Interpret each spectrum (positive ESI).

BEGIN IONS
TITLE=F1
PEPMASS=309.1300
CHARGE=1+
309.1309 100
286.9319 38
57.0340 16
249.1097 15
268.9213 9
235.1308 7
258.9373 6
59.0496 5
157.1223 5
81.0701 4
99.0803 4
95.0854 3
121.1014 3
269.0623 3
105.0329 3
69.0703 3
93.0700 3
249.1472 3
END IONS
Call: Ion formula probably C14H22NaO6+. This scan alone may not settle the call. RT 4.3 min.

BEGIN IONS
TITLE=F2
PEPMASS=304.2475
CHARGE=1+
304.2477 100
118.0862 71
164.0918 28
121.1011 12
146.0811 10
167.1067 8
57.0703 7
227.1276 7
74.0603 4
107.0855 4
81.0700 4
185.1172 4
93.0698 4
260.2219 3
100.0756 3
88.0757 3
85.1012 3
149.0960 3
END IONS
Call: Ion C16H34NO4+, likely [M]+ of C16H34NO4; structure open. Confidence 0.79. RT 4.3 min.
Peak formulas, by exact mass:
57.0703: C4H9+
74.0603: C3H8NO+
81.0700: C6H9+
85.1012: C6H13+
88.0757: C4H10NO+
93.0698: C7H9+
100.0756: C5H10NO+
107.0855: C8H11+ (loss of C8H23NO4)
118.0862: C5H12NO2+ (loss of C11H22O2)
121.1011: C9H13+ (loss of C7H21NO4)
146.0811: C6H12NO3+ (loss of C10H22O)
149.0960: C10H13O+ (loss of C6H21NO3)
164.0918: C6H14NO4+ (loss of C10H20)
167.1067: C10H15O2+ (loss of C6H19NO2)
260.2219: C14H30NO3+ (loss of C2H4O)
304.2477: C16H34NO4+ (precursor)
Possible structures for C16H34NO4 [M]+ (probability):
CCCCCCCCCC[N+](CCO)(CCO)CC(=O)O (in silico) (0.22)
other (0.78)

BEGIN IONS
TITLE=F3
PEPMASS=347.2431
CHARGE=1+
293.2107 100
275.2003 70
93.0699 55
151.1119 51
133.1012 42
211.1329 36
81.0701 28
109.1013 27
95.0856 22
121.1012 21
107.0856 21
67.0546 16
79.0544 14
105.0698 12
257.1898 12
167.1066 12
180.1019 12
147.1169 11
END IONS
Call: A weak lead: FA 18:1;O4, C18H34O6, [M+H]+. Confidence 0.56. RT 4.3 min.
Peak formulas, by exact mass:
67.0546: C5H7+
79.0544: C6H7+
81.0701: C6H9+
93.0699: C7H9+
95.0856: C7H11+
105.0698: C8H9+
107.0856: C8H11+
109.1013: C8H13+
121.1012: C9H13+
147.1169: C11H15+
151.1119: C10H15O+ (loss of C8H20O5)
167.1066: C10H15O2+ (loss of C8H20O4)
257.1898: C18H25O+ (loss of H10O5)
275.2003: C18H27O2+ (loss of H8O4)
293.2107: C18H29O3+ (loss of 3 H2O)

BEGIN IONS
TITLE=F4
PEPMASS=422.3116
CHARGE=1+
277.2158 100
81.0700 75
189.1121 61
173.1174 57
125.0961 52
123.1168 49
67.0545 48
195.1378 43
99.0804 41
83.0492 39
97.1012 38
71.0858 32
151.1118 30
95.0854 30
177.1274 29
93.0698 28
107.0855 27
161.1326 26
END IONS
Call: Probably MG 18:1;O3, C21H40O7, as [M+NH4]+. Confidence 0.83. RT 4.3 min.
Peak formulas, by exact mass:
67.0545: C5H7+
71.0858: C5H11+
81.0700: C6H9+
83.0492: C5H7O+
93.0698: C7H9+
95.0854: C7H11+
97.1012: C7H13+
99.0804: C6H11O+
107.0855: C8H11+
123.1168: C9H15+
125.0961: C8H13O+
151.1118: C10H15O+
161.1326: C12H17+
173.1174: C9H17O3+
177.1274: C12H17O+
189.1121: C9H17O4+
195.1378: C12H19O2+
277.2158: C18H29O2+ (loss of C3H15NO5)

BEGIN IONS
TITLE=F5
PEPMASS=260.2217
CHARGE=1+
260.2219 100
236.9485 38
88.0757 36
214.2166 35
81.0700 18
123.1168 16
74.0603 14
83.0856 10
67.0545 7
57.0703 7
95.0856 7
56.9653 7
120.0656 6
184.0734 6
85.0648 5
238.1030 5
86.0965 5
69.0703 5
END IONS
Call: Composition C14H30NO3+; not identified further. Likely class: Carboxylic acids and derivatives. Confidence 1.00. RT 4.3 min.
Peak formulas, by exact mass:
57.0703: C4H9+
67.0545: C5H7+ (loss of C9H23NO3)
69.0703: C5H9+ (loss of C9H21NO3)
74.0603: C3H8NO+ (loss of C11H22O2)
81.0700: C6H9+ (loss of C8H21NO3)
83.0856: C6H11+ (loss of C8H19NO3)
85.0648: C5H9O+ (loss of C9H21NO2)
86.0965: C5H12N+ (loss of C9H18O3)
88.0757: C4H10NO+ (loss of C10H20O2)
95.0856: C7H11+ (loss of C7H19NO3)
120.0656: C4H10NO3+ (loss of C10H20)
123.1168: C9H15+ (loss of C5H15NO3)
214.2166: C13H28NO+ (loss of CH2O2)
260.2219: C14H30NO3+ (precursor)

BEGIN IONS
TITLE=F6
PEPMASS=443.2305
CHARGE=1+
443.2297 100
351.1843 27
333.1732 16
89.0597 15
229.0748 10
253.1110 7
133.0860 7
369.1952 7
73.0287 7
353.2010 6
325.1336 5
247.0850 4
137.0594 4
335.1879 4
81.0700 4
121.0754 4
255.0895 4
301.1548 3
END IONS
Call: Fragments with one fitting formula: 121.0754 C7H9N2+, 89.0597 C4H9O2+, 81.0700 C6H9+, 73.0287 C3H5O2+. RT 4.3 min.

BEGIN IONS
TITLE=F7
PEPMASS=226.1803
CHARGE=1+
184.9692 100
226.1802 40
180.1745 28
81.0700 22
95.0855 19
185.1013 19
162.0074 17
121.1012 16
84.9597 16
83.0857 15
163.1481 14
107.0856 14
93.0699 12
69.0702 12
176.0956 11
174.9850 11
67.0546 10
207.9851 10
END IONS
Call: Composition C13H24NO2+; not identified further. This scan alone may not settle the call. RT 4.4 min.

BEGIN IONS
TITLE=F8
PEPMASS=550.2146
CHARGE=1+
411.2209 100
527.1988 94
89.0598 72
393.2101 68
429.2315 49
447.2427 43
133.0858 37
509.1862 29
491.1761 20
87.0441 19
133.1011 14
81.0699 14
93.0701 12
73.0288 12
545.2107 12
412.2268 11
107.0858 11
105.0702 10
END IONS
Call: Fragments with one fitting formula: 107.0858 C8H11+, 105.0702 C8H9+, 93.0701 C7H9+, 89.0598 C4H9O2+, 87.0441 C4H7O2+, 81.0699 C6H9+, 73.0288 C3H5O2+. RT 4.4 min.

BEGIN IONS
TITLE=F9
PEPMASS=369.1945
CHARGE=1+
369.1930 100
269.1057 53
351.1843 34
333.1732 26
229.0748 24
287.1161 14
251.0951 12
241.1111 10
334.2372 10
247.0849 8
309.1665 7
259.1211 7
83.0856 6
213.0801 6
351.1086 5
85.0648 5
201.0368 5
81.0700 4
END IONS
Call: Formula candidates: C17H29N4O3S+ (score 0.17, explains 88%); C16H35O5P2+ (score 0.14, explains 84%). Losses from the precursor: H2O to 351.1843, 2 H2O to 333.1732. Fragments with one fitting formula: 85.0648 C5H9O+, 83.0856 C6H11+, 81.0700 C6H9+. RT 4.4 min.

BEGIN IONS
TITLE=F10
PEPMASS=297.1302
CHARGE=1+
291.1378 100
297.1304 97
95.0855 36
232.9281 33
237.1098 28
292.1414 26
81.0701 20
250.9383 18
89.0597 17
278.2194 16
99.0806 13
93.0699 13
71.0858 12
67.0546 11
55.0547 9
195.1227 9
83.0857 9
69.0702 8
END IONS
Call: Ion C13H22NaO6+, likely [M+Na]+ of C13H22O6; structure open. RT 4.4 min.

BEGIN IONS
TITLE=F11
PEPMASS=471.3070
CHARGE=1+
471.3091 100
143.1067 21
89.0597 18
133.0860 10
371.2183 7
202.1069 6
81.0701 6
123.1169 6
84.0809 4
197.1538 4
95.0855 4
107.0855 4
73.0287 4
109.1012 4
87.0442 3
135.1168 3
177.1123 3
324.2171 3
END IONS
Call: Formula candidates: C24H43N2O7+ (score 0.27, explains 100%). Fragments with one fitting formula: 143.1067 C8H15O2+, 135.1168 C10H15+, 123.1169 C9H15+, 109.1012 C8H13+, 107.0855 C8H11+, 95.0855 C7H11+, 89.0597 C4H9O2+, 87.0442 C4H7O2+, 84.0809 C5H10N+, 81.0701 C6H9+, 73.0287 C3H5O2+. RT 4.4 min.

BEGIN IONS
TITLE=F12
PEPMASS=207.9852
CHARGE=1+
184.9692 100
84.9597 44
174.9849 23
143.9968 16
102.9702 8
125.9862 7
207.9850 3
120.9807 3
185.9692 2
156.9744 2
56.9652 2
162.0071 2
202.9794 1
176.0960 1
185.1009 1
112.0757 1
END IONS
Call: Reads as inorganic or metal-containing ion. Confidence 0.80. RT 4.4 min.

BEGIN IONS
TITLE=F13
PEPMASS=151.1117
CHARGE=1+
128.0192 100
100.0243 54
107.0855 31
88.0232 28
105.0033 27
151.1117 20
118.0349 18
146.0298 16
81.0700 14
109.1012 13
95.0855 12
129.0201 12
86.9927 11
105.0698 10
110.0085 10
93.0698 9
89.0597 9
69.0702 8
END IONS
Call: Composition C10H15O+; not identified further. Some main peaks are unassigned, so the spectrum may be mixed. RT 4.4 min.

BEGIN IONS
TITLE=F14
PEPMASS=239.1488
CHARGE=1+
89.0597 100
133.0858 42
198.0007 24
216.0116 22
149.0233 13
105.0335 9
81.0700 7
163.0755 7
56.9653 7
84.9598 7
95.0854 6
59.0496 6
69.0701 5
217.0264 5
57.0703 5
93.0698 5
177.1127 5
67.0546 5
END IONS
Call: Tentatively pentaethylene glycol, OCCOCCOCCOCCOCCO (C10H22O6, [M+H]+). Confidence 0.66. RT 4.4 min.
Peak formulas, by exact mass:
57.0703: C4H9+ (loss of C6H14O6)
59.0496: C3H7O+ (loss of C7H16O5)
67.0546: C5H7+ (loss of C5H16O6)
69.0701: C5H9+ (loss of C5H14O6)
81.0700: C6H9+ (loss of C4H14O6)
89.0597: C4H9O2+ (loss of C6H14O4)
93.0698: C7H9+ (loss of C3H14O6)
95.0854: C7H11+ (loss of C3H12O6)
105.0335: C7H5O+ (loss of C3H18O5)
177.1127: C8H17O4+ (loss of C2H6O2)
Possible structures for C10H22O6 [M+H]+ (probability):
pentaethylene glycol, OCCOCCOCCOCCOCCO (0.66)
other (0.34)

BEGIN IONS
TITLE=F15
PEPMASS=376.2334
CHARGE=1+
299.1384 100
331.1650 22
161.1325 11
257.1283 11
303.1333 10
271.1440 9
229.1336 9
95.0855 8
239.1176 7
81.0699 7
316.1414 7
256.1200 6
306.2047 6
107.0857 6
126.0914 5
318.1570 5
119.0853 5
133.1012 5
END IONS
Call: Composition C18H34NO7+; not identified further. This scan alone may not settle the call. Some main peaks are unassigned, so the spectrum may be mixed. RT 4.4 min.

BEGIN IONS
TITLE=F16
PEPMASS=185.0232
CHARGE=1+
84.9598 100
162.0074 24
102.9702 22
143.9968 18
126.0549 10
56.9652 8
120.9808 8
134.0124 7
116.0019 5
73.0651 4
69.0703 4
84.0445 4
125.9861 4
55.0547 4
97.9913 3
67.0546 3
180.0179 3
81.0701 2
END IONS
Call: Probably not a sample metabolite as such: calcium adduct ion, CaC5H9N2O3+. Confidence 0.93. RT 4.5 min.

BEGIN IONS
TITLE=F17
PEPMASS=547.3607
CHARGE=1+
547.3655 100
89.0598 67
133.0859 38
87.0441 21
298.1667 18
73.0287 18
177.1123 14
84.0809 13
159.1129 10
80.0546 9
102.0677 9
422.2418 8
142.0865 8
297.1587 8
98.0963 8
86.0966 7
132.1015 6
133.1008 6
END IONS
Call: Fragments with one fitting formula: 159.1129 C7H15N2O2+, 142.0865 C7H12NO2+, 98.0963 C6H12N+, 89.0598 C4H9O2+, 87.0441 C4H7O2+, 86.0966 C5H12N+, 84.0809 C5H10N+, 73.0287 C3H5O2+. RT 4.5 min.

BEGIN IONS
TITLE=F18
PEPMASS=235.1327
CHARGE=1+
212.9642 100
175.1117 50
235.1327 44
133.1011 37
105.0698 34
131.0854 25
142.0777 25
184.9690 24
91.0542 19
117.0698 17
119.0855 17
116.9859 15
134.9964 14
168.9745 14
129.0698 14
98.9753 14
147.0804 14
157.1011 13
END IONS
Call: Losses from the precursor: C2H4O2 to 175.1117. Fragments with one fitting formula: 157.1011 C12H13+, 131.0854 C10H11+, 129.0698 C10H9+, 119.0855 C9H11+, 117.0698 C9H9+, 105.0698 C8H9+, 91.0542 C7H7+. RT 4.5 min.

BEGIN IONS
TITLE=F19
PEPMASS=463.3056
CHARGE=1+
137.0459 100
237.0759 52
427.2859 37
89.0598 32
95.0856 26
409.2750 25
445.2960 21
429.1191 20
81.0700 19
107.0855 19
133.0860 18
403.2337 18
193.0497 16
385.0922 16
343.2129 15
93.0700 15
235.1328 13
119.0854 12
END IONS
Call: Ion formula probably C27H43O6+. Confidence 0.78. RT 4.5 min.
Peak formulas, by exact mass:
81.0700: C6H9+
93.0700: C7H9+
95.0856: C7H11+
107.0855: C8H11+
119.0854: C9H11+
193.0497: C10H9O4+
235.1328: C14H19O3+
237.0759: C12H13O5+
343.2129: C18H31O6+ (loss of C9H12)
409.2750: C27H37O3+ (loss of 3 H2O)
427.2859: C27H39O4+ (loss of 2 H2O)
445.2960: C27H41O5+ (loss of H2O)

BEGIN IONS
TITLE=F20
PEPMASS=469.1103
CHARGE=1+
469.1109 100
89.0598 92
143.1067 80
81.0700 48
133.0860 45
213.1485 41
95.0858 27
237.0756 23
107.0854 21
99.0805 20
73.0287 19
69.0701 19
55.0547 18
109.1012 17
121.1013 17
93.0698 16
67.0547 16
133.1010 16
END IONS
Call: Fragments with one fitting formula: 143.1067 C8H15O2+, 121.1013 C9H13+, 109.1012 C8H13+, 107.0854 C8H11+, 99.0805 C6H11O+, 95.0858 C7H11+, 93.0698 C7H9+, 89.0598 C4H9O2+, 81.0700 C6H9+, 73.0287 C3H5O2+, 69.0701 C5H9+, 67.0547 C5H7+, 55.0547 C4H7+. RT 4.5 min.

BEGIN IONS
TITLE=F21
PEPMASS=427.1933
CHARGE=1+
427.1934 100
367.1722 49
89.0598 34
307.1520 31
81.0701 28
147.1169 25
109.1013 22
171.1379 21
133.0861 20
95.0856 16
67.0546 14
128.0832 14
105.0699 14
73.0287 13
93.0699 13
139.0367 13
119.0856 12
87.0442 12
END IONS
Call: Losses from the precursor: C2H4O2 to 367.1722. Fragments with one fitting formula: 147.1169 C11H15+, 119.0856 C9H11+, 109.1013 C8H13+, 105.0699 C8H9+, 95.0856 C7H11+, 93.0699 C7H9+, 89.0598 C4H9O2+, 87.0442 C4H7O2+, 81.0701 C6H9+, 73.0287 C3H5O2+, 67.0546 C5H7+. RT 4.5 min.

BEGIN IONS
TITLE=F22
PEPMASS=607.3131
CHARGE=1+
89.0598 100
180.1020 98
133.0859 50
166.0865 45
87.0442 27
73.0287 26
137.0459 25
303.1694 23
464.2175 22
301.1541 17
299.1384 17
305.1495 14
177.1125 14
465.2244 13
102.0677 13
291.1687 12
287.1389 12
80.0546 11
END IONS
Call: Ion C33H43N4O7+, likely [M+H]+ of C33H42N4O7; structure open. Likely class: Tetrapyrroles and derivatives. This scan alone may not settle the call. Confidence 0.88. RT 4.5 min.
Peak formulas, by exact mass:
73.0287: C3H5O2+
87.0442: C4H7O2+
137.0459: C5H5N4O+
166.0865: C9H12NO2+
180.1020: C10H14NO2+
287.1389: C16H19N2O3+
299.1384: C17H19N2O3+
301.1541: C17H21N2O3+
303.1694: C17H23N2O3+
305.1495: C16H21N2O4+
464.2175: C26H30N3O5+ (loss of C7H13NO2)
465.2244: C26H31N3O5+•

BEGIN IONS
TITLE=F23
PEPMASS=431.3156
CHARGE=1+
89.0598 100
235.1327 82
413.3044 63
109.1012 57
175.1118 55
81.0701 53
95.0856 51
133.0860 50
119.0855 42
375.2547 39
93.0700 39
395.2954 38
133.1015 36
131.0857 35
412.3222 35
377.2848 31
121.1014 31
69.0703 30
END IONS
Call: Losses from the precursor: H2O to 413.3044, 2 H2O to 395.2954, 3 H2O to 377.2848, C4H8 to 375.2547. Fragments with one fitting formula: 131.0857 C10H11+, 121.1014 C9H13+, 119.0855 C9H11+, 109.1012 C8H13+, 95.0856 C7H11+, 93.0700 C7H9+, 89.0598 C4H9O2+, 81.0701 C6H9+, 69.0703 C5H9+. RT 4.5 min.

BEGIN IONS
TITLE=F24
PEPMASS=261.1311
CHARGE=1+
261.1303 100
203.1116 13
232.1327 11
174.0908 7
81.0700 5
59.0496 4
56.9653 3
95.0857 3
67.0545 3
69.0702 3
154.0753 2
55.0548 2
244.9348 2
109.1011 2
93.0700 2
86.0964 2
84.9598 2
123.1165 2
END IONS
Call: Fragments with one fitting formula: 123.1165 C9H15+, 109.1011 C8H13+, 95.0857 C7H11+, 93.0700 C7H9+, 86.0964 C5H12N+, 81.0700 C6H9+, 69.0702 C5H9+, 67.0545 C5H7+, 59.0496 C3H7O+, 55.0548 C4H7+. RT 4.5 min.

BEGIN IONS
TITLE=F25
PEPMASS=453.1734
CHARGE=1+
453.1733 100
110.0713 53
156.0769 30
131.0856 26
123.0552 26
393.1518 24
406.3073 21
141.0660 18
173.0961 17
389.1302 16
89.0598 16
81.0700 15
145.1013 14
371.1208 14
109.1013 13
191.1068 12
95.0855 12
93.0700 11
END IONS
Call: Ion C20H30NaO10+, likely [M+Na]+ of C20H30O10; structure open. Confidence 0.76. RT 4.5 min.
Peak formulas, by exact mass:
81.0700: C6H9+
89.0598: C4H9O2+
93.0700: C7H9+
95.0855: C7H11+
109.1013: C8H13+
131.0856: C10H11+
145.1013: C11H13+
173.0961: C12H13O+
191.1068: C12H15O2+
393.1518: C18H26NaO8+ (loss of C2H4O2)
453.1733: C20H30NaO10+ (precursor)
Possible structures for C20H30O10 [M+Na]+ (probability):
CC(=O)OC(C)CC(CC(CC1CC(OC(C)=O)CC(=O)O1)OC(C)=O)OC(C)=O (0.25)
CC(=O)OC1C2CC(C)(O)C(C)(O)CC2C(OC(C)=O)C(OC(C)=O)C1OC(C)=O (0.05)
other (0.70)

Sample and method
Organism or sample type: Homo sapiens
Acquired on: Q Exactive
Study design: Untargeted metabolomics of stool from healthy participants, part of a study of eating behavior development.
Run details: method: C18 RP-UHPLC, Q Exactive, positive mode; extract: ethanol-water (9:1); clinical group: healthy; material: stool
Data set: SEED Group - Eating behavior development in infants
